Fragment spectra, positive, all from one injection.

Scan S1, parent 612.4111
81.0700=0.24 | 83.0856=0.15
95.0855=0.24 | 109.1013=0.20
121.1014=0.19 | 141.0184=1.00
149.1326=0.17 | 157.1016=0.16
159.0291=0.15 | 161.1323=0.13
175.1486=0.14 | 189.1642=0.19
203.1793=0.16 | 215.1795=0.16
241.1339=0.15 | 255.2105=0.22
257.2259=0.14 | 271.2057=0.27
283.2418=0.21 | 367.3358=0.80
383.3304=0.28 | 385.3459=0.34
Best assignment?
Low-mass fragments fit 161.1323 C12H17+, 159.0291 C6H7O5+, 157.1016 C12H13+, 149.1326 C11H17+, 141.0184 C6H5O4+, 121.1014 C9H13+, 109.1013 C8H13+, 95.0855 C7H11+, 83.0856 C6H11+, 81.0700 C6H9+. RT = 4.7 min

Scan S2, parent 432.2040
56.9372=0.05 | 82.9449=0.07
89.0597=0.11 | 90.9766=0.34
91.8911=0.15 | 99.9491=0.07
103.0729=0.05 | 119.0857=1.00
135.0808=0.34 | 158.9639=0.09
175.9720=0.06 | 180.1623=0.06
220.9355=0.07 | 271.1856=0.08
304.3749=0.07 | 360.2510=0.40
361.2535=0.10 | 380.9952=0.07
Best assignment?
Low-mass fragments fit 135.0808 C9H11O+, 119.0857 C9H11+, 89.0597 C4H9O2+. RT = 5.4 min

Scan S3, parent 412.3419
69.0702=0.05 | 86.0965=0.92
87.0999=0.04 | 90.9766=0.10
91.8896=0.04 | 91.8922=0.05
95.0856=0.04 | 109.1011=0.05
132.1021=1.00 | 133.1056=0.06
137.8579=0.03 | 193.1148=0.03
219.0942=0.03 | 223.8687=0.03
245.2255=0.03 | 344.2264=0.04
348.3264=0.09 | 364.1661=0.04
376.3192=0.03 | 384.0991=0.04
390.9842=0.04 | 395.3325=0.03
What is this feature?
Ion formula C24H46NO4+; adduct and structure open. Likely class: Carboxylic acids and derivatives. This scan alone may not settle the call. Confidence 0.98. RT = 5.7 min.
Peak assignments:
- 348.3264 C23H42NO+ (CH2O2 + H2O lost)
- 132.1021 C6H14NO2+
- 109.1011 C8H13+
- 95.0856 C7H11+
- 86.0965 C5H12N+
- 69.0702 C5H9+

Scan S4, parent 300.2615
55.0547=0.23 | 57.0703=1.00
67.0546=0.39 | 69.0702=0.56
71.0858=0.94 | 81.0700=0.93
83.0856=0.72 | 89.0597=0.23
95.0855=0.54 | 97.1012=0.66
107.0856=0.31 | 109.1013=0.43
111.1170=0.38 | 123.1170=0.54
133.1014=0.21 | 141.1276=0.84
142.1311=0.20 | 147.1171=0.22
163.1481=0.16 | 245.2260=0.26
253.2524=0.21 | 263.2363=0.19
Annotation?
C18H35O3+; most likely C18H34O3 as [M+H]+. No structure assigned. The selected precursor is its M+1 isotope peak. Confidence 0.78. RT = 6.1 min

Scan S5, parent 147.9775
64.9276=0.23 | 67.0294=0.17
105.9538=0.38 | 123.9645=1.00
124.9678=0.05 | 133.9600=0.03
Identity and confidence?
Likely inorganic or metal-containing ion. Confidence 0.80. RT = 8.2 min

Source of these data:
Organism: Homo sapiens
Acquired on: Q Exactive
Preparation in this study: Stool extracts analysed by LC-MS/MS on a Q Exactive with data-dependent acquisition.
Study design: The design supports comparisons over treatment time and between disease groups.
Time: week 6
Clinical group: Crohn's disease
Material: feces
Dataset: Untargeted Metabolomics Samples UCSD
